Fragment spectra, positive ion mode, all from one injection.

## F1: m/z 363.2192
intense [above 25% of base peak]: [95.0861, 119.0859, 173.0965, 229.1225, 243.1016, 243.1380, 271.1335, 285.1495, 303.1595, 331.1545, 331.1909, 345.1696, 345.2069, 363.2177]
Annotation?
Composition C21H31O5+; not identified further. Retention 4.9 min.
Peak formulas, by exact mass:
95.0861 C7H11+
119.0859 C9H11+
173.0965 C12H13O+
229.1225 C15H17O2+
243.1380 C16H19O2+
285.1495 C18H21O3+ loss of C3H10O2
303.1595 C18H23O4+ loss of C3H8O
331.1909 C20H27O4+ loss of CH4O
345.2069 C21H29O4+ loss of H2O
363.2177 precursor

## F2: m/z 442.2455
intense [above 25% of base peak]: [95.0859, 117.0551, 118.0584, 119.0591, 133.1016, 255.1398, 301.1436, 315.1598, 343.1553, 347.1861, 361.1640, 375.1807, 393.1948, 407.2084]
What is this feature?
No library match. No confident formula. Precursor loses H2O + NH3 to 407.2084. Low-mass fragments fit 133.1016 C10H13+, 117.0551 C5H9O3+, 95.0859 C7H11+. Retention 5.0 min.

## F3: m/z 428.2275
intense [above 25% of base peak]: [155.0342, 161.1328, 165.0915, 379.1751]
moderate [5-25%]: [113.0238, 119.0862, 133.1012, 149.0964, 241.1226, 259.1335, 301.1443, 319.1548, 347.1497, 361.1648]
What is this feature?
Tentative composition C21H34NO8+. Retention 5.2 min.
Peak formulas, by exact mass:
113.0238 C5H5O3+
119.0862 C9H11+
133.1012 C10H13+
149.0964 C10H13O+
155.0342 C7H7O4+
161.1328 C12H17+
165.0915 C10H13O2+
301.1443 C18H21O4+
319.1548 C18H23O5+
347.1497 C19H23O6+ loss of C2H11NO2
361.1648 C20H25O6+ loss of CH9NO2
379.1751 C20H27O7+ loss of CH7NO

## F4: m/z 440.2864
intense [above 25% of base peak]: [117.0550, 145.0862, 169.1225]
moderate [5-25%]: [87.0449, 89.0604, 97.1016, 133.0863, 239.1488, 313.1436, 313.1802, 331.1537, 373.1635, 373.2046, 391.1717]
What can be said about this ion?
C20H42NO9+; most likely C20H38O9 as [M+NH4]+. No structure assigned. A better scan would help confirm this. Retention 5.2 min.
Peak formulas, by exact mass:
87.0449 C4H7O2+
89.0604 C4H9O2+
97.1016 C7H13+
117.0550 C5H9O3+
133.0863 C6H13O3+
145.0862 C7H13O3+
169.1225 C10H17O2+
239.1488 C10H23O6+

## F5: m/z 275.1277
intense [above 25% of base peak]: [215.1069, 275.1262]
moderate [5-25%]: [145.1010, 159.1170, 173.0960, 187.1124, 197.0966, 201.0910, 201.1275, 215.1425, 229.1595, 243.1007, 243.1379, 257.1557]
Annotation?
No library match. No confident formula. Precursor loses C2H4O2 to 215.1069, C2H2O3 to 201.1275. Low-mass fragments fit 159.1170 C12H15+, 145.1010 C11H13+. Retention 5.2 min.

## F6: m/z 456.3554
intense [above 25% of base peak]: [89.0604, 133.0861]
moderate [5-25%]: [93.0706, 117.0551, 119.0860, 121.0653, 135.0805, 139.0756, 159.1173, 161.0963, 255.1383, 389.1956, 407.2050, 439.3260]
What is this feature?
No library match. No confident formula. Low-mass fragments fit 159.1173 C12H15+, 121.0653 C8H9O+, 119.0860 C9H11+, 117.0551 C5H9O3+, 93.0706 C7H9+, 89.0604 C4H9O2+. Retention 5.2 min.

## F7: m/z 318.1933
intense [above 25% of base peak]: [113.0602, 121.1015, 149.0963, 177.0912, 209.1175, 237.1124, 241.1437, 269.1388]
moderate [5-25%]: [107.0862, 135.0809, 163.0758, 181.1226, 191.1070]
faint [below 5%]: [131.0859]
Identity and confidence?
C15H28NO6+; most likely C15H24O6 as [M+NH4]+. No structure assigned. Retention 5.2 min.
Peak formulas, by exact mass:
107.0862 C8H11+
113.0602 C6H9O2+
121.1015 C9H13+
131.0859 C10H11+
135.0809 C9H11O+
149.0963 C10H13O+
163.0758 C10H11O2+
181.1226 C11H17O2+
191.1070 C12H15O2+
209.1175 C12H17O3+
237.1124 C13H17O4+ loss of C2H11NO2
241.1437 C13H21O4+ loss of C2H7NO2
269.1388 C14H21O5+ loss of CH7NO

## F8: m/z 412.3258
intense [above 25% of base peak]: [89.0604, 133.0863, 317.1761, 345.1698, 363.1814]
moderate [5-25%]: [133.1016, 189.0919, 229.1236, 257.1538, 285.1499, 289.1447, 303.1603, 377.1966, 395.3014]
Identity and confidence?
Tentative composition C20H46NO7+. Retention 5.2 min.
Peak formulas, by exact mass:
89.0604 C4H9O2+
133.0863 C6H13O3+
133.1016 C10H13+
395.3014 C20H43O7+ loss of NH3

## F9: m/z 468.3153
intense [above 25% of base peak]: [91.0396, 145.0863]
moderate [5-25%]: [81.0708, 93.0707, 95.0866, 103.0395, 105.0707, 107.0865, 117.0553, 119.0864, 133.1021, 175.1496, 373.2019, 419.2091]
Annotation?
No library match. Ranked ion formulas (unconfirmed): C26H46NO4S+ 0.72. The first would be C26H45NO4S as [M+H]+. Assuming C26H46NO4S+: main product ions: 175.1496 C13H19+, 145.0863 C7H13O3+, 133.1021 C10H13+, 119.0864 C9H11+, 117.0553 C5H9O3+, 107.0865 C8H11+, 105.0707 C8H9+, 103.0395 C4H7O3+, 95.0866 C7H11+, 93.0707 C7H9+, 91.0396 C3H7O3+, 81.0708 C6H9+. Retention 5.3 min.

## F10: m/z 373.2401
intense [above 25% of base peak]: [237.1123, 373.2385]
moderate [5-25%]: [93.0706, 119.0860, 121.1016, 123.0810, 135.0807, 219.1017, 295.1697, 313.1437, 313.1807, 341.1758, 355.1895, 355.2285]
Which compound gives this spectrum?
Tentative composition C23H33O4+. Retention 5.3 min.
Peak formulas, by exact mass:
93.0706 C7H9+
119.0860 C9H11+
121.1016 C9H13+
123.0810 C8H11O+
135.0807 C9H11O+
219.1017 C13H15O3+
237.1123 C13H17O4+
295.1697 C20H23O2+ loss of C3H10O2
313.1807 C20H25O3+ loss of C3H8O
355.2285 C23H31O3+ loss of H2O
373.2385 precursor

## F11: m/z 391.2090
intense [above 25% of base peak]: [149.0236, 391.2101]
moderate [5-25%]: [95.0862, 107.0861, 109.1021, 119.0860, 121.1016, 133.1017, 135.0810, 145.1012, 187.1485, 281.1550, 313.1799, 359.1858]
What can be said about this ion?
Tentative composition C17H31N2O8+. The call may need more than this one scan. Retention 5.5 min.
Peak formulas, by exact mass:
95.0862 C7H11+
107.0861 C8H11+
109.1021 C8H13+
119.0860 C9H11+
121.1016 C9H13+
133.1017 C10H13+
135.0810 C9H11O+
145.1012 C11H13+
149.0236 C8H5O3+
187.1485 C14H19+
391.2101 precursor
Ranked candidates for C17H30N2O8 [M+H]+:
0.10 CC(C)CC(NCC(=O)C(O)C(O)C(O)CO)C(=O)N1CCCC1C(=O)O (in silico)
0.90 none of these

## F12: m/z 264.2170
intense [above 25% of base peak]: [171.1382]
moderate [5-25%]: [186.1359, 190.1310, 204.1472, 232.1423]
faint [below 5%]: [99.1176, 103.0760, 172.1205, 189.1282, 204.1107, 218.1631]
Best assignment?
Tentative composition C13H30NO4+. Retention 5.7 min.
Peak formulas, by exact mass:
99.1176 C7H15+
171.1382 C10H19O2+ loss of C3H11NO2

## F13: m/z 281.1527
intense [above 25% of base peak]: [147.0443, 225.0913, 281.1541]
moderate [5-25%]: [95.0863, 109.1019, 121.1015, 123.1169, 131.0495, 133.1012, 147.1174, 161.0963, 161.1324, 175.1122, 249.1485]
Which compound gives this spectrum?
[M+H]+ of C19H20O2; a weak lead is 1-(4-tert-butylphenyl)-3-(4-hydroxyphenyl)prop-2-en-1-one, CC(C)(C)c1ccc(C(=O)C=Cc2ccc(O)cc2)cc1 or something close to it. Retention 6.0 min.
Peak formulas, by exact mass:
95.0863 C7H11+
109.1019 C8H13+
121.1015 C9H13+
123.1169 C9H15+
131.0495 C9H7O+
133.1012 C10H13+
147.0443 C9H7O2+
147.1174 C11H15+
161.0963 C11H13O+
161.1324 C12H17+
175.1122 C12H15O+
225.0913 C15H13O2+ loss of C4H8
281.1541 precursor
Ranked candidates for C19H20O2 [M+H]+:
0.11 1-(4-tert-butylphenyl)-3-(4-hydroxyphenyl)prop-2-en-1-one, CC(C)(C)c1ccc(C(=O)C=Cc2ccc(O)cc2)cc1
0.89 none of these

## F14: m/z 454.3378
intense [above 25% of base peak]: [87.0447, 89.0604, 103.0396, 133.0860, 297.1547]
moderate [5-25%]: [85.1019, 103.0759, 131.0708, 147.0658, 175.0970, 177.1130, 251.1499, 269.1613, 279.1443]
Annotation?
[M+NH4]+ of C22H44O8; a weak lead is CCCCCCCCCCOCCOCCOCCOCCOCCOCC(=O)O or something close to it. Class: Carboxylic acids and derivatives. Retention 6.1 min.
Peak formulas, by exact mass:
85.1019 C6H13+
87.0447 C4H7O2+
89.0604 C4H9O2+
103.0396 C4H7O3+
103.0759 C5H11O2+
131.0708 C6H11O3+
133.0860 C6H13O3+
147.0658 C6H11O4+
175.0970 C8H15O4+
177.1130 C8H17O4+
251.1499 C11H23O6+
269.1613 C11H25O7+
297.1547 C12H25O8+
Ranked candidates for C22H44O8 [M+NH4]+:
0.52 CCCCCCCCCCOCCOCCOCCOCCOCCOCC(=O)O
0.48 none of these

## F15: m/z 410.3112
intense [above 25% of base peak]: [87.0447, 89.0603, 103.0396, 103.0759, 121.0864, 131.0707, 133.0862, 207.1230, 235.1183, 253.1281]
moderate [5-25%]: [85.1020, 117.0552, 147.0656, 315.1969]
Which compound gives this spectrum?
[M+NH4]+ of C20H40O7; a weak lead is 2-[2-[2-[2-(2-decoxyethoxy)ethoxy]ethoxy]ethoxy]acetic acid, CCCCCCCCCCOCCOCCOCCOCCOCC(=O)O or something close to it. Class: Carboxylic acids and derivatives. Retention 6.1 min.
Peak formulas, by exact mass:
85.1020 C6H13+
87.0447 C4H7O2+
89.0603 C4H9O2+
103.0396 C4H7O3+
103.0759 C5H11O2+
117.0552 C5H9O3+
121.0864 C5H13O3+
131.0707 C6H11O3+
133.0862 C6H13O3+
147.0656 C6H11O4+
207.1230 C9H19O5+
253.1281 C10H21O7+
Ranked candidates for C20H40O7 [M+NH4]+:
0.60 2-[2-[2-[2-(2-decoxyethoxy)ethoxy]ethoxy]ethoxy]acetic acid, CCCCCCCCCCOCCOCCOCCOCCOCC(=O)O
0.40 none of these

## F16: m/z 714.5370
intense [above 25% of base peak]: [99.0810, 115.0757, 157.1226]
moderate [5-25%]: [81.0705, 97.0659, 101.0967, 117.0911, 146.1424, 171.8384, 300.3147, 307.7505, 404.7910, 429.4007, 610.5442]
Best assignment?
Tentative composition C36H76NO12+. Retention 6.8 min.
Peak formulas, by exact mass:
81.0705 C6H9+
97.0659 C6H9O+
99.0810 C6H11O+
101.0967 C6H13O+
115.0757 C6H11O2+
117.0911 C6H13O2+
157.1226 C9H17O2+
Ranked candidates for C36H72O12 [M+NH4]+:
0.17 C=CCOCC(C)OCC(C)OCC(C)OCC(C)OCC(C)OCC(C)OCC(C)OCC(C)OCC(C)OCC(C)OCC(C)O (in silico)
0.83 none of these

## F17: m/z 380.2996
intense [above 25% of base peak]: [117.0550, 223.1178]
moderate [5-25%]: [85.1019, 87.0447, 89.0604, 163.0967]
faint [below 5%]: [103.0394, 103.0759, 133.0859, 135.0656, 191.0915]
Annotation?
[M+NH4]+ of C19H38O6; a weak lead is methyl 2-[2-[2-(2-decoxyethoxy)ethoxy]ethoxy]acetate, CCCCCCCCCCOCCOCCOCCOCC(=O)OC or something close to it. Retention 7.2 min.
Peak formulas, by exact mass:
85.1019 C6H13+
87.0447 C4H7O2+
89.0604 C4H9O2+
117.0550 C5H9O3+
163.0967 C7H15O4+
223.1178 C9H19O6+
Ranked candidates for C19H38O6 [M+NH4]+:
0.52 methyl 2-[2-[2-(2-decoxyethoxy)ethoxy]ethoxy]acetate, CCCCCCCCCCOCCOCCOCCOCC(=O)OC
0.48 none of these

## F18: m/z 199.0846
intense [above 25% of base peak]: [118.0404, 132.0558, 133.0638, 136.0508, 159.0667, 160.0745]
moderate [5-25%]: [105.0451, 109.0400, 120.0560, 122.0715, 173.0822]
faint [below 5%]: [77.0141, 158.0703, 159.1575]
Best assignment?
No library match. No confident formula. Low-mass fragments fit 132.0558 C7H6N3+, 122.0715 C6H8N3+, 120.0560 C6H6N3+, 109.0400 C5H5N2O+, 105.0451 C6H5N2+. Retention 11.2 min.

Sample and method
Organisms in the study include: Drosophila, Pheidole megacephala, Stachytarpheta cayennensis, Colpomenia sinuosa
Mass spectrometer: Q Exactive
This injection: material: seawater dissolved organic matter; latitude and longitude as deposited: 21.63 N, 158.04 W; method: C18 reverse phase, positive mode, Q Exactive; extract: methanol (100%)
Study: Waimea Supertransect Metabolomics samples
